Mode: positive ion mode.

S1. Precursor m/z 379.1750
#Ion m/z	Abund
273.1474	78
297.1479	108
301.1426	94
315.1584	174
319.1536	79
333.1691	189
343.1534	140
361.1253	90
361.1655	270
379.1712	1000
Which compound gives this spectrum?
Mass differences fit 2 H2O to 343.1534, CH2O2 to 333.1691, C2H4O2 to 319.1536, CH2O2 + H2O to 315.1584. Formula: undetermined. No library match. Elutes at 316 s.

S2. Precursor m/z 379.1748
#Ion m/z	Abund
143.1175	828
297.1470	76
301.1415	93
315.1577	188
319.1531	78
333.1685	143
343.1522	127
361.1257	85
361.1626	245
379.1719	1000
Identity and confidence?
C20H27O7+; most likely C20H26O7 as [M+H]+. No structure assigned. Elutes at 321 s.

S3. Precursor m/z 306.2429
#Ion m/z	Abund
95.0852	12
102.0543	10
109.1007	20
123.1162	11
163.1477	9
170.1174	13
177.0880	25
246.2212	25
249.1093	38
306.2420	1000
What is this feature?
Best ion formula, uncertain: C19H32NO2+. Confidence 0.80. Elutes at 333 s.
Peak formulas, by exact mass: 95.0852 C7H11+; 102.0543 C4H8NO2+; 109.1007 C8H13+ (loss of C11H19NO2); 123.1162 C9H15+ (loss of C10H17NO2); 163.1477 C12H19+ (loss of C7H13NO2); 170.1174 C9H16NO2+ (loss of C10H16); 246.2212 C17H28N+ (loss of C2H4O2); 306.2420 C19H32NO2+ precursor

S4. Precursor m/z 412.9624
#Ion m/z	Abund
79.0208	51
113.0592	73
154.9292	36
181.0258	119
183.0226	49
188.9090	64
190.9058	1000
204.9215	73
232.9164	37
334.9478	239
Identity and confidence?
Reads as inorganic or metal-containing ion. Confidence 0.80. Elutes at 341 s.

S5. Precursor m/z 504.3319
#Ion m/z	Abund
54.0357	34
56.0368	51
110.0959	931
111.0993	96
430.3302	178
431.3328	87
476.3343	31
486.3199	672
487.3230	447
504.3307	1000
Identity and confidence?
C29H46NO6+; most likely C29H45NO6 as [M+H]+. No structure assigned. Confidence 0.88. Elutes at 370 s.
Peak formulas, by exact mass: 110.0959 C7H12N+; 430.3302 C27H44NO3+ (loss of C2H2O3); 486.3199 C29H44NO5+ (loss of H2O); 504.3307 C29H46NO6+ precursor

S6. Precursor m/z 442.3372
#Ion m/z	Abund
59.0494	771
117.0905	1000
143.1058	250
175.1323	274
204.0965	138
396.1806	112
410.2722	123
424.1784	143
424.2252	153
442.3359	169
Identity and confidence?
Likely PPG (7), CC(O)COC(C)COC(C)COC(C)COC(C)COC(C)COC(C)CO (C21H44O8, [M+NH4]+). Confidence 0.82. Elutes at 391 s.
Peak formulas, by exact mass: 59.0494 C3H7O+; 117.0905 C6H13O2+; 143.1058 C8H15O2+; 175.1323 C9H19O3+; 442.3359 C21H48NO8+ precursor
Structure candidates for C21H44O8 [M+NH4]+, most likely first: PPG (7), CC(O)COC(C)COC(C)COC(C)COC(C)COC(C)COC(C)CO, p=0.82; not listed, p=0.18

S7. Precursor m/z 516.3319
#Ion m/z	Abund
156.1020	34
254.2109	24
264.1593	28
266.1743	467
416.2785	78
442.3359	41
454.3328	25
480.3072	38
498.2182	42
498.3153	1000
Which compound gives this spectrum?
Best ion formula, uncertain: C30H46NO6+. A better scan would help confirm this. Elutes at 400 s.

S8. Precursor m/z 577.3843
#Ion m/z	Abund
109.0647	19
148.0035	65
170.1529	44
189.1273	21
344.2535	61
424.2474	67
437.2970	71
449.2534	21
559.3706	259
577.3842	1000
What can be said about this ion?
Best ion formula, uncertain: C32H53N2O7+. This ion alone may not settle the call. Confidence 0.60. Elutes at 408 s.
Peak formulas, by exact mass: 109.0647 C7H9O+; 170.1529 C10H20NO+; 189.1273 C13H17O+; 559.3706 C32H51N2O6+ (loss of H2O); 577.3842 C32H53N2O7+ precursor

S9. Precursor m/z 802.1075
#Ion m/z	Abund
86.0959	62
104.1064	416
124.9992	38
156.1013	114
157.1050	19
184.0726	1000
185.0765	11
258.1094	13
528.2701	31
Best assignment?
Fragments with one fitting formula: 156.1013 C8H14NO2+, 104.1064 C5H14NO+, 86.0959 C5H12N+. Formula: undetermined. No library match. Elutes at 410 s.

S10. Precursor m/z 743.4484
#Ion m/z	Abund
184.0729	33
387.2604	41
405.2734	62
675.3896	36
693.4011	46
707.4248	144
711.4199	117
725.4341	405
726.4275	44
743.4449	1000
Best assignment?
Best ion formula, uncertain: C44H64NaO8+. This ion alone may not settle the call. Confidence 0.51. Elutes at 423 s.
Peak formulas, by exact mass: 711.4199 C43H60NaO7+ (loss of CH4O); 725.4341 C44H62NaO7+ (loss of H2O); 743.4449 C44H64NaO8+ precursor

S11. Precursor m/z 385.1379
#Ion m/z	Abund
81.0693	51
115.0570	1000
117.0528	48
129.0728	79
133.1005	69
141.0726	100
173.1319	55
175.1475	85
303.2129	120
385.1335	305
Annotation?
Fragments with one fitting formula: 173.1319 C13H17+, 133.1005 C10H13+, 81.0693 C6H9+. Formula: undetermined. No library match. Elutes at 435 s.

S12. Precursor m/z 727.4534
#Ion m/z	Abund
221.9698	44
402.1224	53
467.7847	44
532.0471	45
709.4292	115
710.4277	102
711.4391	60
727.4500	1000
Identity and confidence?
Best ion formula, uncertain: C41H63N2O9+. A better scan would help confirm this. Elutes at 439 s.

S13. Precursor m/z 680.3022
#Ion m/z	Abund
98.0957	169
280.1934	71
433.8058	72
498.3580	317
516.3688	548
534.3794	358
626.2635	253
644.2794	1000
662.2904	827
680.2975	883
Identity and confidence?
Mass differences fit H2O to 662.2904, 2 H2O to 644.2794. Fragments with one fitting formula: 98.0957 C6H12N+. Formula: undetermined. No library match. Elutes at 446 s.

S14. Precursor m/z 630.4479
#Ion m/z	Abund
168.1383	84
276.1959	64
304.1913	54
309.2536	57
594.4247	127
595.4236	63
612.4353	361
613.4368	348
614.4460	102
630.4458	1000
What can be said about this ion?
Ion formula C36H60N3O6+; adduct and structure open. A better scan would help confirm this. Confidence 0.92. Elutes at 449 s.
Peak formulas, by exact mass: 168.1383 C10H18NO+; 304.1913 C21H24N2+•; 594.4247 C36H56N3O4+ (loss of 2 H2O); 612.4353 C36H58N3O5+ (loss of H2O); 630.4458 C36H60N3O6+ precursor

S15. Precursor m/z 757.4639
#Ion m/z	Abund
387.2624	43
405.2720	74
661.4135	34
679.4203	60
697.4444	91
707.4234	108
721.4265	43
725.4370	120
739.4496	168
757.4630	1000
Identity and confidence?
Mass differences fit H2O to 739.4496. Formula: undetermined. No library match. Elutes at 451 s.

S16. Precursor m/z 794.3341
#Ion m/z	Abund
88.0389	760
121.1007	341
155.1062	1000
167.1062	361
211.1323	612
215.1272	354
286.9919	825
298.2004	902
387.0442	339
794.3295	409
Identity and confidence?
Fragments with one fitting formula: 167.1062 C10H15O2+, 155.1062 C9H15O2+, 121.1007 C9H13+, 88.0389 C3H6NO2+. Formula: undetermined. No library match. Elutes at 463 s.

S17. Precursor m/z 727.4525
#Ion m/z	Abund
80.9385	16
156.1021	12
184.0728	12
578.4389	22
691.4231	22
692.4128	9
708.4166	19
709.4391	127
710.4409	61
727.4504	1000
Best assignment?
Best ion formula, uncertain: C41H63N2O9+. A better scan would help confirm this. Elutes at 466 s.

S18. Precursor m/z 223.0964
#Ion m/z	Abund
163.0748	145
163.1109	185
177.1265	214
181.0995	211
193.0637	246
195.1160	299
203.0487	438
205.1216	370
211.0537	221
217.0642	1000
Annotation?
Ion formula C12H15O4+; adduct and structure open. A better scan would help confirm this. Elutes at 469 s.

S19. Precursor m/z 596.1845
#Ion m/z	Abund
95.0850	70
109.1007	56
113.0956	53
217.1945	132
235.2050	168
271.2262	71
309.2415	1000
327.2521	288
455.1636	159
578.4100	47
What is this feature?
Mass differences fit C2H8NO4P to 455.1636. Fragments with one fitting formula: 113.0956 C7H13O+, 109.1007 C8H13+, 95.0850 C7H11+. Formula: undetermined. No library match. Elutes at 473 s.

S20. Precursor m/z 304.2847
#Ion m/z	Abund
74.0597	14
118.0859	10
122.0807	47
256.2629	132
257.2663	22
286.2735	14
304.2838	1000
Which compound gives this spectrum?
[M+H]+ of C17H37NO3; a weak lead is N,N-bis(2-hydroxyethyl)tridecan-1-amine oxide, CCCCCCCCCCCCC[N+]([O-])(CCO)CCO or something close to it. Class: Organonitrogen compounds. Confidence 0.69. Elutes at 481 s.
Peak formulas, by exact mass: 74.0597 C3H8NO+; 118.0859 C5H12NO2+ (loss of C12H26O); 122.0807 C4H12NO3+ (loss of C13H26); 256.2629 C16H34NO+ (loss of CH4O2); 286.2735 C17H36NO2+ (loss of H2O); 304.2838 C17H38NO3+ precursor
Structure candidates for C17H37NO3 [M+H]+, most likely first: N,N-bis(2-hydroxyethyl)tridecan-1-amine oxide, CCCCCCCCCCCCC[N+]([O-])(CCO)CCO, p=0.69; not listed, p=0.31

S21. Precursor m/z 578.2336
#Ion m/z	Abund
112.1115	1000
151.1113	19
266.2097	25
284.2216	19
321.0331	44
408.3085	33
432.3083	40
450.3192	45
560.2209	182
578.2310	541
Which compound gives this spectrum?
Mass differences fit H2O to 560.2209. Fragments with one fitting formula: 112.1115 C7H14N+. Formula: undetermined. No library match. Elutes at 503 s.

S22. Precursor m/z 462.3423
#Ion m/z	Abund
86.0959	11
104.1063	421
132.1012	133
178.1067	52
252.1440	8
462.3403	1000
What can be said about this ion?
[M+H]+ of C24H47NO7; a weak lead is LDGCC 14:0, CCCCCCCCCCCCCC(=O)OCC(O)COC(OCC[N+](C)(C)C)C(=O)[O-] or something close to it. Confidence 0.63. Elutes at 511 s.
Peak formulas, by exact mass: 104.1063 C5H14NO+; 132.1012 C6H14NO2+; 178.1067 C7H16NO4+; 462.3403 C24H48NO7+ precursor
Structure candidates for C24H47NO7 [M+H]+, most likely first: LDGCC 14:0, CCCCCCCCCCCCCC(=O)OCC(O)COC(OCC[N+](C)(C)C)C(=O)[O-], p=0.63; not listed, p=0.37

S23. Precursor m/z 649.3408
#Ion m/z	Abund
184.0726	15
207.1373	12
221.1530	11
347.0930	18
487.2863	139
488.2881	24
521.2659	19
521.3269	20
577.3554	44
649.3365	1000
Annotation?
C29H54NaO14+; most likely C29H54O14 as [M+Na]+. No structure assigned. Class: Glycerolipids. Confidence 0.91. Elutes at 514 s.
Peak formulas, by exact mass: 184.0726 C9H12O4+•; 207.1373 C13H19O2+; 221.1530 C14H21O2+; 347.0930 C12H20NaO10+; 487.2863 C23H44NaO9+ (loss of C6H10O5); 521.3269 C24H50NaO10+ (loss of C5H4O4); 649.3365 C29H54NaO14+ precursor

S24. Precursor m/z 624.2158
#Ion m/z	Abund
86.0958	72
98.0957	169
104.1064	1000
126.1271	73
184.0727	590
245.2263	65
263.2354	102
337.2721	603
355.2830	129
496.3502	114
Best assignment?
Fragments with one fitting formula: 126.1271 C8H16N+, 104.1064 C5H14NO+, 98.0957 C6H12N+, 86.0958 C5H12N+. Formula: undetermined. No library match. Elutes at 524 s.

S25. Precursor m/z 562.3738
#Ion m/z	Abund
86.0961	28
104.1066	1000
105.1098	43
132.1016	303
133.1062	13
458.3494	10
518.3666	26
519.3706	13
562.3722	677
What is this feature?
[M+H]+ of C32H51NO7; probably LDGCC 22:6, CCC=CCC=CCC=CCC=CCC=CCC=CCCC(=O)OCC(O)COC(OCC[N+](C)(C)C)C(=O)[O-] or a near isomer. Confidence 0.80. Elutes at 537 s.
Peak formulas, by exact mass: 104.1066 C5H14NO+; 132.1016 C6H14NO2+; 562.3722 C32H52NO7+ precursor
Structure candidates for C32H51NO7 [M+H]+, most likely first: LDGCC 22:6, CCC=CCC=CCC=CCC=CCC=CCC=CCCC(=O)OCC(O)COC(OCC[N+](C)(C)C)C(=O)[O-], p=0.80; not listed, p=0.20

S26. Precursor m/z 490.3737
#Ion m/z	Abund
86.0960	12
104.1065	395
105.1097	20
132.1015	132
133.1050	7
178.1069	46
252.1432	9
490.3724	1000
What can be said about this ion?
[M+H]+ of C26H51NO7; probably LDGCC 16:0, CCCCCCCCCCCCCCCC(=O)OCC(O)COC(OCC[N+](C)(C)C)C(=O)[O-] or a near isomer. Confidence 0.83. Elutes at 542 s.
Peak formulas, by exact mass: 104.1065 C5H14NO+; 132.1015 C6H14NO2+; 178.1069 C7H16NO4+; 490.3724 C26H52NO7+ precursor
Structure candidates for C26H51NO7 [M+H]+, most likely first: LDGCC 16:0, CCCCCCCCCCCCCCCC(=O)OCC(O)COC(OCC[N+](C)(C)C)C(=O)[O-], p=0.83; not listed, p=0.17

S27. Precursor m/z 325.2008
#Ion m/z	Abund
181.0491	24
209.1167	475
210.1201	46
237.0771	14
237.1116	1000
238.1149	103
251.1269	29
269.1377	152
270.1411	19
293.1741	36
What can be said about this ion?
C18H29O5+; most likely C18H28O5 as [M+H]+. No structure assigned. Confidence 0.81. Elutes at 544 s.
Peak formulas, by exact mass: 209.1167 C12H17O3+ (loss of C6H12O2); 237.1116 C13H17O4+ (loss of C5H12O); 269.1377 C14H21O5+ (loss of C4H8)

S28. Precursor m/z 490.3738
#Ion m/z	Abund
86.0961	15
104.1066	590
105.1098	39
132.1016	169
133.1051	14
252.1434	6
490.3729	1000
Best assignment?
[M+H]+ of C26H51NO7; probably LDGCC 16:0, CCCCCCCCCCCCCCCC(=O)OCC(O)COC(OCC[N+](C)(C)C)C(=O)[O-] or a near isomer. Confidence 0.84. Elutes at 551 s.
Peak formulas, by exact mass: 104.1066 C5H14NO+; 132.1016 C6H14NO2+; 490.3729 C26H52NO7+ precursor
Structure candidates for C26H51NO7 [M+H]+, most likely first: LDGCC 16:0, CCCCCCCCCCCCCCCC(=O)OCC(O)COC(OCC[N+](C)(C)C)C(=O)[O-], p=0.84; not listed, p=0.16

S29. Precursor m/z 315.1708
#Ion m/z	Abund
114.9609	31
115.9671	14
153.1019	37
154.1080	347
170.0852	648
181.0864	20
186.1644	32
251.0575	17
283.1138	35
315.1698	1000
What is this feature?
Fragments with one fitting formula: 154.1080 C6H12N5+, 153.1019 C8H13N2O+. Formula: undetermined. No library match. Elutes at 559 s.

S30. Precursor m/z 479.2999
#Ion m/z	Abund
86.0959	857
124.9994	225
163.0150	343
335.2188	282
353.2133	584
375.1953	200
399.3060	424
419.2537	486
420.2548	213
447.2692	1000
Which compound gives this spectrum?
Fragments with one fitting formula: 86.0959 C5H12N+. Formula: undetermined. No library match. Elutes at 563 s.

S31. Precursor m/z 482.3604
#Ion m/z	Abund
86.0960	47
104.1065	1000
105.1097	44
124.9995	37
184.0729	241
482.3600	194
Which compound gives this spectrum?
Probably LPC O-16:0, C24H52NO6P, as [M+H]+. Confidence 0.84. Elutes at 570 s.
Peak formulas, by exact mass: 86.0960 C5H12N+; 104.1065 C5H14NO+; 184.0729 C5H15NO4P+; 482.3600 C24H53NO6P+ precursor

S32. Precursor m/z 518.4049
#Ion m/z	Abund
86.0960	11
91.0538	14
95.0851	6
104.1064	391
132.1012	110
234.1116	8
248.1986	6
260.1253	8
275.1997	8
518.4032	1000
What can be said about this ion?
[M+H]+ of C28H55NO7; a weak lead is LDGCC 18:0, CCCCCCCCCCCCCCCCCC(=O)OCC(O)COC(OCC[N+](C)(C)C)C(=O)[O-] or something close to it. Confidence 0.60. Elutes at 580 s.
Peak formulas, by exact mass: 104.1064 C5H14NO+; 132.1012 C6H14NO2+; 518.4032 C28H56NO7+ precursor
Structure candidates for C28H55NO7 [M+H]+, most likely first: LDGCC 18:0, CCCCCCCCCCCCCCCCCC(=O)OCC(O)COC(OCC[N+](C)(C)C)C(=O)[O-], p=0.60; not listed, p=0.40

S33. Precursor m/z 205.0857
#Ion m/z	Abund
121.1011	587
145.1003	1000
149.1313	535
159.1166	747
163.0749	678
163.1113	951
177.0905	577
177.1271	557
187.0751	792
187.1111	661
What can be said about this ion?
Ion formula C12H13O3+; adduct and structure open. Elutes at 583 s.

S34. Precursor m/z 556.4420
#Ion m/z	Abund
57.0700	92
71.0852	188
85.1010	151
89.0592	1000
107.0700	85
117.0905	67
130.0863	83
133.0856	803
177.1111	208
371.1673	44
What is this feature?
[M+NH4]+ of C28H58O9; probably Octaethylene glycol monododecyl ether, CCCCCCCCCCCCOCCOCCOCCOCCOCCOCCOCCOCCO or a near isomer. Class: Organooxygen compounds. Confidence 0.72. Elutes at 662 s.
Peak formulas, by exact mass: 57.0700 C4H9+; 71.0852 C5H11+; 85.1010 C6H13+; 89.0592 C4H9O2+; 107.0700 C4H11O3+; 117.0905 C6H13O2+; 133.0856 C6H13O3+; 177.1111 C8H17O4+
Structure candidates for C28H58O9 [M+NH4]+, most likely first: Octaethylene glycol monododecyl ether, CCCCCCCCCCCCOCCOCCOCCOCCOCCOCCOCCOCCO, p=0.72; not listed, p=0.28

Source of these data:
Source given for the study: environmental samples
Instrument: LTQ Orbitrap Elite
Study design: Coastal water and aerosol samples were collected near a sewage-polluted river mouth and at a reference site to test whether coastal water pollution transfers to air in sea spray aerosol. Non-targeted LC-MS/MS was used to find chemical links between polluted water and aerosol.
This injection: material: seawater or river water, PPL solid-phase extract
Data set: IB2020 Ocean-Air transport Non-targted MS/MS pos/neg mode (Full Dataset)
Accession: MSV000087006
